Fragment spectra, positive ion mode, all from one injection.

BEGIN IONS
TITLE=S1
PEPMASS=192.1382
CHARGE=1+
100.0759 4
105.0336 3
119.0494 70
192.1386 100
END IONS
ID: The ion is C12H18NO+. Class: Benzene and substituted derivatives. This scan alone may not settle the call. Observed at 1730 s.

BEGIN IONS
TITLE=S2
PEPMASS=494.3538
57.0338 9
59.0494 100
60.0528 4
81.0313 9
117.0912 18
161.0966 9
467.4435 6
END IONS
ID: Low-mass fragments fit 117.0912 C6H13O2+, 59.0494 C3H7O+, 57.0338 C3H5O+. Observed at 1194 s.

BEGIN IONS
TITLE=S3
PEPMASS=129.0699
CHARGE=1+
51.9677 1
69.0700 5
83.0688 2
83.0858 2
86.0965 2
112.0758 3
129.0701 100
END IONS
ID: Unassigned. Observed at 982 s.

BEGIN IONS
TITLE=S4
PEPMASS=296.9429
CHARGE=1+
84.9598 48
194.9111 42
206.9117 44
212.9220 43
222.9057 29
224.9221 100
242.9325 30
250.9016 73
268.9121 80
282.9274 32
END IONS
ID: Likely inorganic or metal-containing ion. Observed at 1499 s.

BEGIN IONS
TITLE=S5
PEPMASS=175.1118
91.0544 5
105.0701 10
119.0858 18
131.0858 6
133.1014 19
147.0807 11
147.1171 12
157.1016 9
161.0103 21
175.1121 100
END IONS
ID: Assigned ions: 147.1171 C11H15+, 133.1014 C10H13+, 119.0858 C9H11+. The ion is C12H15O+. Observed at 934 s.

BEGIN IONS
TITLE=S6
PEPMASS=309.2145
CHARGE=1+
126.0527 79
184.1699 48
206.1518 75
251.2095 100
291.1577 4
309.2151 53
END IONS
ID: Fragment formulas: 251.2095 C13H28N2NaO+, 206.1518 C11H21NNaO+, 184.1699 C11H22NO+, 126.0527 C4H9NNaO2+. Tentatively carboxymethyl-dimethyl-[3-(octanoylamino)propyl]azanium, CCCCCCCC(=O)NCCC[N+](C)(C)CC(=O)[O-] (C15H30N2O3, [M+Na]+). Class: Carboxylic acids and derivatives. Observed at 930 s.
Candidates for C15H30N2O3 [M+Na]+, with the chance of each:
carboxymethyl-dimethyl-[3-(octanoylamino)propyl]azanium, CCCCCCCC(=O)NCCC[N+](C)(C)CC(=O)[O-], p=0.70
not listed, p=0.30

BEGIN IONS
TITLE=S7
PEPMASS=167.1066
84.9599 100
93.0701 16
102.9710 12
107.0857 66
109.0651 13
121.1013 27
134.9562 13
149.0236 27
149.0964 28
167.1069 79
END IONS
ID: The ion is C10H15O2+. Observed at 1582 s.

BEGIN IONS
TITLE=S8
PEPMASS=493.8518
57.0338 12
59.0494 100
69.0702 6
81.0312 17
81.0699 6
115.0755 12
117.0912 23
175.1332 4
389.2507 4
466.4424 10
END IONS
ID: Low-mass fragments fit 117.0912 C6H13O2+, 115.0755 C6H11O2+, 81.0699 C6H9+, 69.0702 C5H9+, 59.0494 C3H7O+, 57.0338 C3H5O+. Observed at 1193 s.

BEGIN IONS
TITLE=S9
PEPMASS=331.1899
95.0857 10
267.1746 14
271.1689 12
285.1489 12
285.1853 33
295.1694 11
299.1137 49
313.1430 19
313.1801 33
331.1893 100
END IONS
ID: Assigned ions: 313.1801 C20H25O3+, 285.1853 C19H25O2+, 267.1746 C19H23O+. The ion is C20H27O4+. Observed at 977 s.

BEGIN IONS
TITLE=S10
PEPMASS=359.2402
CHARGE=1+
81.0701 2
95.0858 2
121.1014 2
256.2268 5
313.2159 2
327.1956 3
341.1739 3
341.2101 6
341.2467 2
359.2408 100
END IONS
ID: The ion is C17H36NaO6+. Another ion of the same compound would help confirm this. Observed at 1110 s.

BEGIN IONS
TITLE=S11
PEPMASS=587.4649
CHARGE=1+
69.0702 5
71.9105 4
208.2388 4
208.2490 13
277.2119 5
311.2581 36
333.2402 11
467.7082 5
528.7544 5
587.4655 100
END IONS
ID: Fragments: 333.2402 C19H34NaO3+, 311.2581 C19H35O3+, 69.0702 C5H9+. Tentative composition C35H64NaO5+. Observed at 1260 s.

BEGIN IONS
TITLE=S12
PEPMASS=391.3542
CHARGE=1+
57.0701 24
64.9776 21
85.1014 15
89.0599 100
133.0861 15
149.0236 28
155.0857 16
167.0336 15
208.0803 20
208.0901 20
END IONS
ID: Low-mass fragments fit 155.0857 C12H11+, 89.0599 C4H9O2+, 85.1014 C6H13+, 57.0701 C4H9+. Commonly read as 89.0599 (polyethylene glycol unit), though other structures fit. Observed at 1305 s.

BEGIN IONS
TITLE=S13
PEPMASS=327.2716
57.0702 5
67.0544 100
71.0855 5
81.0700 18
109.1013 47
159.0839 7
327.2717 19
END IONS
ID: Formula candidates: C20H39OS+, score 0.76. If C20H39OS+: peaks explained: 109.1013 C8H13+, 67.0544 C5H7+. Observed at 1279 s.

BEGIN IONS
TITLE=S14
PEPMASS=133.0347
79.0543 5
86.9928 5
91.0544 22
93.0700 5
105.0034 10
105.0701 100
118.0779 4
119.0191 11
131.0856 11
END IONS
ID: Reads as magnesium adduct ion (MgC3H9O4+). This scan alone may not settle the call. Observed at 1063 s.

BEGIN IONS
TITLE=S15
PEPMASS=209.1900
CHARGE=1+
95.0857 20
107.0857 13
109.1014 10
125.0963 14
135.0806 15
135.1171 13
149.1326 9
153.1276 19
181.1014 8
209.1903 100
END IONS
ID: Fragment formulas: 153.1276 C10H17O+, 95.0857 C7H11+. The ion is C14H25O+. Observed at 1107 s.
Candidates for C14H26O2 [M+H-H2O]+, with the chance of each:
2,4,7,9-Tetramethyl-5-decyne-4,7-diol, CC(C)CC(C)(O)C#CC(C)(O)CC(C)C, p=0.30
not listed, p=0.70

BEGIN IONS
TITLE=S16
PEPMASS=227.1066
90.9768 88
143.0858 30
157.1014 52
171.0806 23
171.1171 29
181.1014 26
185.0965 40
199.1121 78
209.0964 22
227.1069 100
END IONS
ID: Fragments: 199.1121 C14H15O+, 185.0965 C13H13O+, 157.1014 C12H13+, 143.0858 C11H11+. The ion is C15H15O2+. Observed at 1170 s.

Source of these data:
Acquired on: Q Exactive HF
Preparation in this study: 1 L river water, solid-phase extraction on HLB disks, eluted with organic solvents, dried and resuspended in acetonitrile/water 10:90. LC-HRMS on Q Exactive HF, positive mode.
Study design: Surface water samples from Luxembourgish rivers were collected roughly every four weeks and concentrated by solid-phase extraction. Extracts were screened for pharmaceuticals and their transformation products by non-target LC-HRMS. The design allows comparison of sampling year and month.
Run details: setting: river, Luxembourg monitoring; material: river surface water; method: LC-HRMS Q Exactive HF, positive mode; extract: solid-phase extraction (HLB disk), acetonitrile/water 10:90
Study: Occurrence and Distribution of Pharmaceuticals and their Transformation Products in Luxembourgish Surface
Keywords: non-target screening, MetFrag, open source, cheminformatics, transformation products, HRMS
